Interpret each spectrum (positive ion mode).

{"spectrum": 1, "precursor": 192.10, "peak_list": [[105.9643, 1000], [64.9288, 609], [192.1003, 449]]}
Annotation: Likely inorganic or metal-containing ion. This scan alone may not settle the call. Confidence 0.78. Eluted at 18.4 min.

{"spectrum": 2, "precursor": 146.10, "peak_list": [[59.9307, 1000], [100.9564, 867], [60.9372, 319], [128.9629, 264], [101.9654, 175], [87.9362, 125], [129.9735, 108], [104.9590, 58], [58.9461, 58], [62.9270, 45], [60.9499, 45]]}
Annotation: Likely inorganic or metal-containing ion. Confidence 0.80. Eluted at 18.4 min.

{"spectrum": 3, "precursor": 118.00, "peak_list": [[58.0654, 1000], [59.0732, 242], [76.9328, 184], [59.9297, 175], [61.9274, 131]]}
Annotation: Likely inorganic or metal-containing ion. This scan alone may not settle the call. Confidence 0.78. Eluted at 18.4 min.

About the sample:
Source: Mus musculus
MS platform: ABI Sciex 5600 TripleTOF
Treatment: none (chow diet)
Material: serum
Genotype: wild type
Sample: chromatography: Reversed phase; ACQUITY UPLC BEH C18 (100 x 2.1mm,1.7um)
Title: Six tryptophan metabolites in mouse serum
